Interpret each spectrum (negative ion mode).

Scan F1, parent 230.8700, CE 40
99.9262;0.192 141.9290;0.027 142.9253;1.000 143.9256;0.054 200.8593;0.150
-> Likely inorganic or metal-containing ion. The spectrum may be mixed. Retention 604 s.

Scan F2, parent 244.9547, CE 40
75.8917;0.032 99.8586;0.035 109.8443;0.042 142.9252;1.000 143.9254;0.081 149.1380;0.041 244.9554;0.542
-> Likely inorganic or metal-containing ion. Retention 604 s.

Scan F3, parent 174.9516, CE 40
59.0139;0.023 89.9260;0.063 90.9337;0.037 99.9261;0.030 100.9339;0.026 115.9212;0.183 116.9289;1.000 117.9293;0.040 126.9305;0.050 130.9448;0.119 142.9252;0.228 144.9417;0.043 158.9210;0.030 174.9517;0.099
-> Likely inorganic or metal-containing ion. Retention 620 s.

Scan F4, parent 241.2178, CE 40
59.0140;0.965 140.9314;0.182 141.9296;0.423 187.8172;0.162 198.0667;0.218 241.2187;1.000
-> Ion C15H29O2-, likely [M-H]- of C15H30O2; structure open. The spectrum may be mixed. Retention 603 s.

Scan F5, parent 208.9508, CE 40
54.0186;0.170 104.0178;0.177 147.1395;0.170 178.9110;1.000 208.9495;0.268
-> Likely inorganic or metal-containing ion. This scan alone may not settle the call. The spectrum may be mixed. Retention 604 s.

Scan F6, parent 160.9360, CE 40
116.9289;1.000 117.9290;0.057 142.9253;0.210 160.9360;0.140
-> Likely inorganic or metal-containing ion. Retention 607 s.

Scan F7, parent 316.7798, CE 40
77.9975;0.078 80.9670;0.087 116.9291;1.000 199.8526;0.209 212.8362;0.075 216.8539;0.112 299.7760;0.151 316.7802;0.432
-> Likely inorganic or metal-containing ion. Retention 604 s.

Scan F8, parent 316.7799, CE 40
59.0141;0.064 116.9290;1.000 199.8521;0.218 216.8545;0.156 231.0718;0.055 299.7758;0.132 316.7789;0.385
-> Likely inorganic or metal-containing ion. Retention 617 s.

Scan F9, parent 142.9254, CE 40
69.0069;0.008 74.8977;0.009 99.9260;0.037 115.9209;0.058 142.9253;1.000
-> Tentative composition C3BrN2-. This scan alone may not settle the call. Retention 612 s.

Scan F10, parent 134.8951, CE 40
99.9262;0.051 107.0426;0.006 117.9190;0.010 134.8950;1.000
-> Likely inorganic or metal-containing ion. This scan alone may not settle the call. Retention 623 s.

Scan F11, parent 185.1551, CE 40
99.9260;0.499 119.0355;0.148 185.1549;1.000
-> Ion formula C11H21O2-; adduct and structure open. This scan alone may not settle the call. The spectrum may be mixed. Retention 608 s.

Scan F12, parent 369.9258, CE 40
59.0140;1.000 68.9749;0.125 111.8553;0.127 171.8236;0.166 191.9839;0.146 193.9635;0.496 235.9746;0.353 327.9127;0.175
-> Likely inorganic or metal-containing ion. Retention 605 s.

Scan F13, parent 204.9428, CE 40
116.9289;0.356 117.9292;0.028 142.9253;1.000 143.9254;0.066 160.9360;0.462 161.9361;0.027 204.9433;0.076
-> Likely inorganic or metal-containing ion. Retention 619 s.

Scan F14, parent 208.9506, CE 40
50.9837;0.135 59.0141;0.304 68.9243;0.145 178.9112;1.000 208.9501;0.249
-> Likely inorganic or metal-containing ion. The spectrum may be mixed. Retention 614 s.

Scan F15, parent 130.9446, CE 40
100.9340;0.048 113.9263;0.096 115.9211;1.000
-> Likely inorganic or metal-containing ion. Retention 603 s.

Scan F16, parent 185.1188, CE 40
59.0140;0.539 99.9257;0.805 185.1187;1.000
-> Tentative composition C10H17O3-. Retention 611 s.

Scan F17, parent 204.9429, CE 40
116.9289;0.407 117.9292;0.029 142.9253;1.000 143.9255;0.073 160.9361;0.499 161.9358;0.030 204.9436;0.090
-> Likely inorganic or metal-containing ion. Retention 608 s.

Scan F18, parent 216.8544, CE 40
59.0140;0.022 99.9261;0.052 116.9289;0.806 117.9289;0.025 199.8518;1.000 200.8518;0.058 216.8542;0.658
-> Likely inorganic or metal-containing ion. Retention 610 s.

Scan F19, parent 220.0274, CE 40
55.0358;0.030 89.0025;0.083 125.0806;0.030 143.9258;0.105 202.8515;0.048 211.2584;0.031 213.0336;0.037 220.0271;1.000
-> Likely inorganic or metal-containing ion. This scan alone may not settle the call. Retention 609 s.

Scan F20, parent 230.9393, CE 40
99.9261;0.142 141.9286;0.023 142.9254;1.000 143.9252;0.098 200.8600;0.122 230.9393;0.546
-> Likely inorganic or metal-containing ion. The spectrum may be mixed. Retention 623 s.

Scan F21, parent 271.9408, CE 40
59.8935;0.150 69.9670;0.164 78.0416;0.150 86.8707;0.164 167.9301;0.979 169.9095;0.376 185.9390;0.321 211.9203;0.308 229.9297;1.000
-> Likely inorganic or metal-containing ion. Retention 620 s.

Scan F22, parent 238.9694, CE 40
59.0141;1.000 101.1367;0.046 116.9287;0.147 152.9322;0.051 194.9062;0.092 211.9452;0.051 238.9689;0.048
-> Formula candidates: C6H7O6S2-, score 0.30. Retention 624 s.

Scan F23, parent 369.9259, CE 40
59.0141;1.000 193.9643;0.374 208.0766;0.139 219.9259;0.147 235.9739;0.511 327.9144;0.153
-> Likely inorganic or metal-containing ion. Retention 615 s.

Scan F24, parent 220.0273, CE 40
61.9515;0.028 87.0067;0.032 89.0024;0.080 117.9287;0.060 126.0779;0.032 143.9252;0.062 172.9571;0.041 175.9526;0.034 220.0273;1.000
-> Likely inorganic or metal-containing ion. Retention 619 s.

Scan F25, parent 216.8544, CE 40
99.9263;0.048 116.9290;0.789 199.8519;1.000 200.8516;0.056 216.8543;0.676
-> Likely inorganic or metal-containing ion. Retention 621 s.

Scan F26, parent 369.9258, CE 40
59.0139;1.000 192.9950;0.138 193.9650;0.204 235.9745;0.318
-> Likely inorganic or metal-containing ion. Retention 626 s.

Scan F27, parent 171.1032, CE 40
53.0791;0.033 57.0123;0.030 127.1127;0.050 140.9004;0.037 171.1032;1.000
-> Ion formula C9H15O3-; adduct and structure open. Retention 613 s.

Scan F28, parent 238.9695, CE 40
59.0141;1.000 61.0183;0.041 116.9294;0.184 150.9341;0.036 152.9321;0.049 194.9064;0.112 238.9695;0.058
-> Formula candidates: C6H7O6S2-, score 0.44. Retention 613 s.

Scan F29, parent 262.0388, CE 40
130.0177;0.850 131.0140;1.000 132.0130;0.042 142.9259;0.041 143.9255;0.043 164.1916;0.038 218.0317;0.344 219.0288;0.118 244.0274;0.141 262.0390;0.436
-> Likely metal adduct ion. Retention 620 s.

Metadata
Sample origin: Mus musculus
Acquired on: Thermo Q Exactive HF hybrid Orbitrap
Preparation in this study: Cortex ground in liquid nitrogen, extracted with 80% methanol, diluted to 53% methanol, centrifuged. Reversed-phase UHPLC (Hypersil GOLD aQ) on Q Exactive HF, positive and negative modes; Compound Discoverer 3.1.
Material: anterior cingulate cortex
Genotype: wild type
Strain: FVB129 (wild-type control for FMR1)
Run details: sample source: Anterior Cingulate Cortex; chromatography: Reversed phase; Thermo Hypersil GOLD aQ (100 x 2.1mm,1.9um)
Title: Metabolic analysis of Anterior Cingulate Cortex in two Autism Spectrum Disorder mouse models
